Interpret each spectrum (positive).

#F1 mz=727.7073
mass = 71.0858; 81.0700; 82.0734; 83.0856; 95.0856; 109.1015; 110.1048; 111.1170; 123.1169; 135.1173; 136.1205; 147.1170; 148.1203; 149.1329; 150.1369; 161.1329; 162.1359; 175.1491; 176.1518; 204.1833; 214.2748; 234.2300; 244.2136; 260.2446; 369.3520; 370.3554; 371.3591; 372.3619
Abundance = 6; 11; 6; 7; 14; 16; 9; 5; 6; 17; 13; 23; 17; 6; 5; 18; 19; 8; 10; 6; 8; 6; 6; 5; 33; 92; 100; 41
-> Small ions: 161.1329 C12H17+, 149.1329 C11H17+, 147.1170 C11H15+, 135.1173 C10H15+, 123.1169 C9H15+, 111.1170 C8H15+, 109.1015 C8H13+, 95.0856 C7H11+, 83.0856 C6H11+, 81.0700 C6H9+, 71.0858 C5H11+. No confident formula. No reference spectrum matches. Retention time: 11.7 min. Energy setting: 30.

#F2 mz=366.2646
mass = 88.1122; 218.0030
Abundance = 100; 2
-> The ion is C21H36NO4+. This scan alone may not settle the call. Retention time: 11.7 min. Energy setting: 30.
Peak assignments: 88.1122: C5H14N+

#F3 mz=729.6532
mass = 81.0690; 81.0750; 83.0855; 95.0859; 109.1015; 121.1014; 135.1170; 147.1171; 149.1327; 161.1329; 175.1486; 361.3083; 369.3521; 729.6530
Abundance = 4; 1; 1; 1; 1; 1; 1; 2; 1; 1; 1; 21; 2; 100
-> Tentatively the lipid CE 22:1 (C49H86O2, [M+Na]+). Retention time: 11.7 min. Energy setting: 30.
Peak assignments: 81.0690: C6H9+ | 95.0859: C7H11+ | 109.1015: C8H13+ | 135.1170: C10H15+ | 147.1171: C11H15+ | 161.1329: C12H17+ | 175.1486: C13H19+ | 361.3083: C22H42NaO2+ | 369.3521: C27H45+ | 729.6530: precursor

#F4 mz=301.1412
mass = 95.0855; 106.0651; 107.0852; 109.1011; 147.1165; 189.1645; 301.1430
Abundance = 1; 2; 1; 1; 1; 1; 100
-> The ion is C16H22NaO4+. Likely class: Benzene and substituted derivatives. Another ion of the same compound would help confirm this. Retention time: 11.7 min. Energy setting: 30.
Peak assignments: 95.0855: C7H11+ | 107.0852: C8H11+ loss of C8H11NaO4 | 109.1011: C8H13+ loss of C8H9NaO4 | 147.1165: C11H15+ loss of C5H7NaO4 | 189.1645: C14H21+ loss of C2HNaO4 | 301.1430: precursor

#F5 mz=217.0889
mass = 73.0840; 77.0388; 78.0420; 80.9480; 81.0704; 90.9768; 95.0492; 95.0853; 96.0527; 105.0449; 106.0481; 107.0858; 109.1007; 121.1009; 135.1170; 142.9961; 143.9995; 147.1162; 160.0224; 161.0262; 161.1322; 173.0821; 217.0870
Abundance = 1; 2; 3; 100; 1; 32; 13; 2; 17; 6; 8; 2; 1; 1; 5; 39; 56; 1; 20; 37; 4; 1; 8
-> Losses from the precursor: C4H8 to 161.0262. Small ions: 135.1170 C10H15+, 95.0492 C6H7O+. No confident formula. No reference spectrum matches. Retention time: 11.7 min. Energy setting: 30.

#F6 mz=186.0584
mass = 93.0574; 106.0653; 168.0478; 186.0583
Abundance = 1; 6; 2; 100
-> Ion formula probably C8H12NO2S+. The call may need more than this one scan. Retention time: 11.8 min. Energy setting: 30.
Peak assignments: 93.0574: C6H7N+• | 106.0653: C7H8N+ loss of CH4O2S | 168.0478: C8H10NOS+ loss of H2O | 186.0583: precursor

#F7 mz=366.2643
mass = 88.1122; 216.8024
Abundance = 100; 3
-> The ion is C21H36NO4+. This scan alone may not settle the call. Retention time: 11.8 min. Energy setting: 30.
Peak assignments: 88.1122: C5H14N+

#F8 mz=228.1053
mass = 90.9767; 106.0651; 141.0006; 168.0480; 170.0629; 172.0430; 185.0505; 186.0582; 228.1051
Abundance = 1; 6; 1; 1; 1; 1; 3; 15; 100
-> Losses from the precursor: C3H6 to 186.0582. Tentative formulas, best first: C11H18NO2S+ (84% of fragment height). The first would be C11H17NO2S as [M+H]+. Under C11H18NO2S+: assigned ions: 186.0582 C8H12NO2S+, 172.0430 C7H10NO2S+, 170.0629 C8H12NOS+, 168.0480 C8H10NOS+, 141.0006 C6H5O2S+, 106.0651 C7H8N+. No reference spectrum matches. Retention time: 11.8 min. Energy setting: 30.

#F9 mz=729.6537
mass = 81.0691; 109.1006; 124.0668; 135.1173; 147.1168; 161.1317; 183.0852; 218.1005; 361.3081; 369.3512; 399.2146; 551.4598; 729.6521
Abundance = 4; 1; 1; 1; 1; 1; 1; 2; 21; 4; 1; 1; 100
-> Tentatively the lipid CE 22:1 (C49H86O2, [M+Na]+). Retention time: 11.8 min. Energy setting: 30.
Peak assignments: 81.0691: C6H9+ | 109.1006: C8H13+ | 135.1173: C10H15+ | 147.1168: C11H15+ | 361.3081: C22H42NaO2+ | 369.3512: C27H45+ | 729.6521: precursor

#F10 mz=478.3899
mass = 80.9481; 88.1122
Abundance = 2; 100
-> Ion formula probably C29H52NO4+. Retention time: 11.8 min. Energy setting: 30.
Peak assignments: 88.1122: C5H14N+

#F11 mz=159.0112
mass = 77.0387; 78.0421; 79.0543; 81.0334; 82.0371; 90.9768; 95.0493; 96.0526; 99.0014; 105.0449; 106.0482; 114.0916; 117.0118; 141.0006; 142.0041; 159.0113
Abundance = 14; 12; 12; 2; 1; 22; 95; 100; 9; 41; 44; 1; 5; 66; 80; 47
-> The ion is C6H7O3S+. Some main peaks are unassigned, so the spectrum may be mixed. Retention time: 11.8 min. Energy setting: 30.

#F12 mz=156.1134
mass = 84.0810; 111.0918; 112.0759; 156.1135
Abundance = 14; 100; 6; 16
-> C7H14N3O+; most likely C7H13N3O as [M+H]+. No structure assigned. Likely class: Carboxylic acids and derivatives. Retention time: 11.8 min. Energy setting: 30.
Peak assignments: 84.0810: C5H10N+ loss of C2H4N2O | 111.0918: C6H11N2+ loss of CH3NO | 112.0759: C6H10NO+ loss of CH4N2 | 156.1135: precursor

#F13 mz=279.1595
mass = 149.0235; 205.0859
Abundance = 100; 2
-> [M+H]+ of C16H22O4; a weak lead is Dibutyl phthalate, CCCCOC(=O)c1ccccc1C(=O)OCCCC or something close to it. Retention time: 11.8 min. Energy setting: 30.
Chance of each structure for C16H22O4 [M+H]+: Dibutyl phthalate, CCCCOC(=O)c1ccccc1C(=O)OCCCC (0.48) | Diisobutyl phthalate, CC(C)COC(=O)c1ccccc1C(=O)OCC(C)C (0.07) | Octyl hydrogen phthalate, CCCCCCCCOC(=O)c1ccccc1C(=O)O (0.05) | MEHP, CCCCC(CC)COC(=O)c1ccccc1C(=O)O (0.04) | none of these (0.36)
Peak assignments: 149.0235: C8H5O3+ loss of C8H18O

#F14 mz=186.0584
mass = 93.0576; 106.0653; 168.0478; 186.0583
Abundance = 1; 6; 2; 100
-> Ion formula probably C8H12NO2S+. The call may need more than this one scan. Retention time: 11.8 min. Energy setting: 30.
Peak assignments: 93.0576: C6H7N+• | 106.0653: C7H8N+ loss of CH4O2S | 168.0478: C8H10NOS+ loss of H2O | 186.0583: precursor

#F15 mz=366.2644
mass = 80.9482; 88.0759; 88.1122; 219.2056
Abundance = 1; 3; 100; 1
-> Ion formula probably C21H36NO4+. Retention time: 11.8 min. Energy setting: 30.
Peak assignments: 88.1122: C5H14N+

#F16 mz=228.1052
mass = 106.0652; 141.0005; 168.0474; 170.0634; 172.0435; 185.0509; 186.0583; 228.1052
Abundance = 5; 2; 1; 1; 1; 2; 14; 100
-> Losses from the precursor: C3H6 to 186.0583. Tentative formulas, best first: C11H18NO2S+ (84% of fragment height). The first would be C11H17NO2S as [M+H]+. Under C11H18NO2S+: assigned ions: 186.0583 C8H12NO2S+, 172.0435 C7H10NO2S+, 170.0634 C8H12NOS+, 168.0474 C8H10NOS+, 141.0005 C6H5O2S+, 106.0652 C7H8N+. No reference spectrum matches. Retention time: 11.8 min. Energy setting: 30.

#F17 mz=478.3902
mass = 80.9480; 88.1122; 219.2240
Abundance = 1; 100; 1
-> Ion formula probably C29H52NO4+. Likely class: Steroids and steroid derivatives. Retention time: 11.8 min. Energy setting: 30.
Peak assignments: 88.1122: C5H14N+

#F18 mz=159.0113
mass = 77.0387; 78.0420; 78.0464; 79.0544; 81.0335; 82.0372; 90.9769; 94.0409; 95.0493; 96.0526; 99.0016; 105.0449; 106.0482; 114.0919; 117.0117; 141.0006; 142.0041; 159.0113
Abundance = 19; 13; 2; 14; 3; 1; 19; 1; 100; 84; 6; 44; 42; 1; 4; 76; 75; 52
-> [M+H]+ of C6H6O3S: Benzenesulfonic acid, O=S(=O)(O)c1ccccc1. Some main peaks are unassigned, so the spectrum may be mixed. Retention time: 11.8 min. Energy setting: 30.

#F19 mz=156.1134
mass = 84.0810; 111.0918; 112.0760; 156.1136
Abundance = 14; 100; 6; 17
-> C7H14N3O+; most likely C7H13N3O as [M+H]+. No structure assigned. Likely class: Carboxylic acids and derivatives. Retention time: 11.8 min. Energy setting: 30.
Peak assignments: 84.0810: C5H10N+ loss of C2H4N2O | 111.0918: C6H11N2+ loss of CH3NO | 112.0760: C6H10NO+ loss of CH4N2 | 156.1136: precursor

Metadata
Species: Arabidopsis thaliana
MS platform: Thermo Q Exactive HF hybrid Orbitrap
Material: plant tissue
Method: lipidomics, CSH C18, positive mode
Data set: Arabidopsis Nit1 knockout metabolomics
Repository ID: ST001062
